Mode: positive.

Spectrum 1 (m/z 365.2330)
strong (>30%): 365.2346 [precursor] 163.0393 [C9H7O3+] 245.1543 [C16H21O2+]
medium (5-30%): 189.0913 [C12H13O2+] 273.1492 95.0857 [C7H11+] 81.0702 [C6H9+] 107.0857 [C8H11+] 103.0391 [C4H7O3+] 121.1014 [C9H13+] 109.1014 [C8H13+] 329.2139 135.0806 [C9H11O+] 161.0966 [C11H13O+] 347.1984 145.1015 [C11H13+] 105.0700 [C8H9+] 93.0701 [C7H9+] 133.1013 85.0650 [C5H9O+] 119.0858 [C9H11+] 135.1172 [C10H15+] 77.0060 147.1171 [C11H15+] 219.1021 [C13H15O3+] 301.2184 291.1618 263.1648 [C16H23O3+] 191.1066 [C12H15O2+] 245.0371 159.1171 [C12H15+] 347.2355 123.0804 [C8H11O+] 131.0859 [C10H11+] 309.1700 [C17H25O5+ (C4H8 lost)] 149.0963 [C10H13O+]
ID: C21H33O5+; most likely C21H32O5 as [M+H]+. No structure assigned. Elutes at 553 s.

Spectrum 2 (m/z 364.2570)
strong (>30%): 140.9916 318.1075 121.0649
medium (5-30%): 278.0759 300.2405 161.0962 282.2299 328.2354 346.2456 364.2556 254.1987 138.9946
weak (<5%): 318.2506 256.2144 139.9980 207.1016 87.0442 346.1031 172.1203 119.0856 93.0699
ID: Composition C22H35O4+; not identified further. The selected precursor is its M+1 isotope peak. Elutes at 527 s.

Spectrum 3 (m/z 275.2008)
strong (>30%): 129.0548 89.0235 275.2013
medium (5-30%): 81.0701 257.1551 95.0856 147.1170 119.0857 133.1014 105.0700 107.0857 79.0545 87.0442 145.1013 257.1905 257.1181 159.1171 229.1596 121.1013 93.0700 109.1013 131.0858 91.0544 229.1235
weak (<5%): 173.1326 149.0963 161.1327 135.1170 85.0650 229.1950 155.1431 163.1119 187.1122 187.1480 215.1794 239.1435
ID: Composition C18H27O2+; not identified further. Some main peaks are unassigned, so the spectrum may be mixed. Elutes at 509 s.

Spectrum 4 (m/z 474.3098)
strong (>30%): 195.1228 [C8H19O5+] 89.0598 [C4H9O2+] 133.0860
medium (5-30%): 377.3265 [C21H45O5+ (H3NO3S lost)] 177.1123 [C8H17O4+] 151.0966 [C6H15O4+] 107.0703 [C4H11O3+]
weak (<5%): 85.1013 [C6H13+] 109.1012 87.0443
ID: Tentatively CCCCCCCCCCCCCOCCOCCOCCOCCOS(=O)(=O)O or a related isomer (C21H44O8S, [M+NH4]+). Elutes at 645 s.
Ranked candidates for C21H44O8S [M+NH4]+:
  0.37 CCCCCCCCCCCCCOCCOCCOCCOCCOS(=O)(=O)O
  0.63 not listed

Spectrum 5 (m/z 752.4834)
strong (>30%): 89.0599 [C4H9O2+] 133.0861
medium (5-30%): 85.1015 [C6H13+] 177.1127 [C8H17O4+] 672.5259 655.4979 87.0442 [C4H7O2+] 117.0912 [C6H13O2+] 329.3051 [C20H41O3+]
weak (<5%): 131.0702 [C6H11O3+] 459.2784 197.2266 [C14H29+] 99.1167 85.0764 221.1404 283.1771 97.1017 107.0711 111.1171 93.0697 193.9104 125.1325 285.2796 170.9962 732.1877 95.0856 83.0861 143.8242 175.0971 137.0959 113.1331 306.0964 291.7048
ID: Tentatively CCCCCCCCCCCCCCOCCOCCOCCOCCOCCOCCOCCOCCOCCOCCOS(=O)(=O)O or a related isomer (C34H70O14S, [M+NH4]+). Elutes at 748 s.
Ranked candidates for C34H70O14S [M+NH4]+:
  0.57 CCCCCCCCCCCCCCOCCOCCOCCOCCOCCOCCOCCOCCOCCOCCOS(=O)(=O)O
  0.43 not listed

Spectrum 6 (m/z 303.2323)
strong (>30%): 303.2323 [precursor] 285.1861 257.1906 [C18H25O+ (C2H6O lost)] 95.0857 [C7H11+] 285.1493 109.1014 [C8H13+] 81.0701 [C6H9+] 107.0857 [C8H11+] 147.1171 [C11H15+] 257.2267 [C19H29+ (CH2O2 lost)] 119.0857 [C9H11+] 133.1013 121.1013 [C9H13+] 93.0700 [C7H9+] 145.1014 [C11H13+] 105.0701 [C8H9+] 135.1170 [C10H15+] 159.1172 [C12H15+] 123.1169 [C9H15+]
medium (5-30%): 161.1328 [C12H17+] 285.2216 [C20H29O+ (H2O lost)] 173.1328 [C13H17+] 239.1800 [C18H23+ (C2H8O2 lost)] 83.0858 [C6H11+] 149.1328 [C11H17+] 157.1016 [C12H13+] 257.1545 131.0856 [C10H11+] 267.1750 175.1485 [C13H19+] 229.1954 [C17H25+ (C3H6O2 lost)] 187.1485 [C14H19+] 171.1170 [C13H15+] 197.1329 243.1390 201.1641 [C15H21+]
ID: Composition C20H31O2+; not identified further. Elutes at 588 s.

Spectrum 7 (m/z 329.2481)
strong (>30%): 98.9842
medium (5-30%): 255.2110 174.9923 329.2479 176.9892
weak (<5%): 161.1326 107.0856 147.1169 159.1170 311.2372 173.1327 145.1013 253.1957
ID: Composition C22H33O2+; not identified further. This ion alone may not settle the call. Some main peaks are unassigned, so the spectrum may be mixed. Elutes at 557 s.

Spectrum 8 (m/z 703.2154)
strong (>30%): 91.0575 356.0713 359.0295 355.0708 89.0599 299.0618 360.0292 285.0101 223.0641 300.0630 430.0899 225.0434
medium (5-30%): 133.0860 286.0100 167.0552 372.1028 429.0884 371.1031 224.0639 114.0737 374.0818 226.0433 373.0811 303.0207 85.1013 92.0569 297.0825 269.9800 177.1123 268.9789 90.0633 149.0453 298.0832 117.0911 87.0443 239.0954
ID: Likely siloxane background ion. Elutes at 719 s.

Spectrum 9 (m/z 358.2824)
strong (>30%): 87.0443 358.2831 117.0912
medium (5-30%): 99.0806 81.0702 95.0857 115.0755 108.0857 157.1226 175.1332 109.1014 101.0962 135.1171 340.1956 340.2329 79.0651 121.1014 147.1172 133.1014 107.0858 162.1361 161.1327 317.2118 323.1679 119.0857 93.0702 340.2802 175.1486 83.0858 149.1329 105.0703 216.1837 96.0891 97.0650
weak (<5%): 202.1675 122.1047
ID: Best ion formula, uncertain: C24H37O2+. The selected precursor is its M+1 isotope peak. Elutes at 592 s.

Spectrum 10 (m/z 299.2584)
strong (>30%): 95.0856 [C7H11+] 109.1013 [C8H13+] 81.0701 [C6H9+] 83.0857 [C6H11+] 239.2373 [C16H31O+ (C2H4O2 lost)] 97.1013 [C7H13+] 123.1169 [C9H15+]
medium (5-30%): 281.1566 221.2267 [C16H29+ (C2H6O3 lost)] 137.1326 [C10H17+] 215.0819 111.1169 [C8H15+] 241.0975 256.1209 125.1326 [C9H17+] 97.0107 151.1483 [C11H19+] 187.0872 133.1013 125.0057 107.0856 [C8H11+] 93.0700 [C7H9+] 119.0856 [C9H11+] 121.1013 [C9H13+] 105.0699 [C8H9+] 253.1953 147.1169 [C11H15+] 165.1640 [C12H21+] 135.1169 [C10H15+] 281.1902 161.1327 [C12H17+] 145.1013 [C11H13+] 245.2266 [C18H29+ (3 H2O lost)] 243.1134
weak (<5%): 139.1483 [C10H19+] 171.1169
ID: Best ion formula, uncertain: C18H35O3+. This ion alone may not settle the call. Elutes at 613 s.

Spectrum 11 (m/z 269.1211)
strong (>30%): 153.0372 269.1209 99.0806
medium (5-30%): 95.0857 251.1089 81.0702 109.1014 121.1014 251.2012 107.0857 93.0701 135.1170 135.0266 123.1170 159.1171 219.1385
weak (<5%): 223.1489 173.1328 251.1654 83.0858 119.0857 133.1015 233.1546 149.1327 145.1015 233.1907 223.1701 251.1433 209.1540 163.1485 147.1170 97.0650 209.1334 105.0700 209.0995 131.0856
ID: By mass alone: 159.1171 C12H15+, 135.1170 C10H15+, 123.1170 C9H15+, 121.1014 C9H13+, 109.1014 C8H13+, 107.0857 C8H11+, 99.0806 C6H11O+, 95.0857 C7H11+, 93.0701 C7H9+, 81.0702 C6H9+. Formula candidates: C14H21O3S+ 0.46. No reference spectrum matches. Elutes at 575 s.

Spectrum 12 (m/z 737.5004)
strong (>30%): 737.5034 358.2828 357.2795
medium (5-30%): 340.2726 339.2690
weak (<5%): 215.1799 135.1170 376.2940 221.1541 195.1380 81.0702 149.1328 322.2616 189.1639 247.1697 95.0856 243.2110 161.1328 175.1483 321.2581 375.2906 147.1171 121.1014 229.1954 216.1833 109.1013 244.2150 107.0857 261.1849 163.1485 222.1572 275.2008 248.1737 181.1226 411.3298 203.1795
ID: Best ion formula, uncertain: C36H74NaO13+. This ion alone may not settle the call. Elutes at 594 s.

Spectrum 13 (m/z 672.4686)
strong (>30%): 109.1013 [C8H13+] 127.1119 [C8H15O+] 445.3326 89.0598
medium (5-30%): 405.3012 [C25H41O4+] 619.4233 133.1012 107.0856 [C8H11+] 133.0863 267.1588 [C15H23O4+] 137.0962 [C9H13O+] 85.1013 [C6H13+] 151.1121 [C10H15O+] 177.1276 [C12H17O+] 95.0857 [C7H11+] 125.0964 [C8H13O+] 189.1275 [C13H17O+] 221.1904 [C15H25O+] 601.4094 [C36H57O7+ (H9NO3 lost)] 135.1171 [C10H15+] 319.2273 [C20H31O3+] 217.1226 [C14H17O2+] 179.1433 [C12H19O+] 161.0965 [C11H13O+] 161.1329 [C12H17+] 121.1013 [C9H13+] 125.0600 [C7H9O2+] 235.1332 [C14H19O3+] 139.1117 [C9H15O+] 263.2011 [C17H27O2+] 279.1967 [C17H27O3+] 207.1385 [C13H19O2+] 121.0651 [C8H9O+] 81.0702 [C6H9+] 93.0699 [C7H9+] 147.1172 [C11H15+]
ID: Tentatively 26-Deoxymonensin A, CCC1(C2OC(C3OC(C)(O)C(C)CC3C)CC2C)CCC(C2(C)CCC3(CC(O)C(C)C(C(C)C(OC)C(C)C(=O)O)O3)O2)O1 or a related isomer (C36H62O10, [M+NH4]+). Elutes at 727 s.
Ranked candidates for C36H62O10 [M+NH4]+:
  0.10 26-Deoxymonensin A, CCC1(C2OC(C3OC(C)(O)C(C)CC3C)CC2C)CCC(C2(C)CCC3(CC(O)C(C)C(C(C)C(OC)C(C)C(=O)O)O3)O2)O1
  0.04 CCC1(C2OCC(C3OC(O)(CO)C(C)CC3C)C2C)CCC(C2(C)CCC3(CC(O)C(C)C(C(C)C(CO)C(C)C=O)O3)O2)O1
  0.86 not listed

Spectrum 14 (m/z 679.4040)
strong (>30%): 679.4026 [precursor]
medium (5-30%): 661.3929 [C35H58NaO10+ (H2O lost)] 461.2889 [C25H42NaO6+]
weak (<5%): 605.3662 [C32H54NaO9+ (C3H6O2 lost)] 538.4855 501.3191 [C28H46NaO6+] 479.2983 [C25H44NaO7+] 95.0857 [C7H11+] 81.0701 [C6H9+] 109.1015 [C8H13+] 643.3854 541.3516 587.3579 93.0700 [C7H9+] 145.1012 [C11H13+] 186.0909 125.0963 [C8H13O+] 119.0856 [C9H11+] 159.1174 [C12H15+] 173.0963 [C12H13O+] 135.1169 [C10H15+] 147.1171 [C11H15+] 443.2769 95.0492 531.3322 111.0809 83.0857 109.0648 149.0966 85.1014 121.1013 107.0857 91.0542 157.1021 173.1334 87.0442
ID: Tentatively CCC1(C2OC(C3OC(O)(CO)C(C)CC3C)CC2C)CCC(C2(C)CCC3(CC(O)C(C)C(C(C)C(O)C(C)C(=O)O)O3)O2)O1 or a related isomer (C35H60O11, [M+Na]+). Class: Fatty Acyls. Elutes at 658 s.
Ranked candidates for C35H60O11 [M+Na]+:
  0.34 CCC1(C2OC(C3OC(O)(CO)C(C)CC3C)CC2C)CCC(C2(C)CCC3(CC(O)C(C)C(C(C)C(O)C(C)C(=O)O)O3)O2)O1
  0.04 CCC1(C2OC(C3OC(O)(CO)C(C)CC3C)CC2C)CCC(C2(C)CCC3(CC(O)C(C)C(C(C)C(O)CCC(=O)O)O3)O2)O1
  0.04 CCC1(C2CCC(C)(C3OC(C4OC(O)(CO)C(C)CC4C)CC3C)O2)CCC2(CC(O)C(C)C(C(C)C(O)C(C)C(=O)O)O2)O1 (in silico)
  0.04 Monensin B, COC(C(C)C(=O)O)C(C)C1OC2(CCC(C)(C3CCC(C)(C4OC(C5OC(O)(CO)C(C)CC5C)CC4C)O3)O2)CC(O)C1C
  0.54 not listed

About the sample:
Source given for the study: environmental samples
Mass spectrometer: Q Exactive
Sample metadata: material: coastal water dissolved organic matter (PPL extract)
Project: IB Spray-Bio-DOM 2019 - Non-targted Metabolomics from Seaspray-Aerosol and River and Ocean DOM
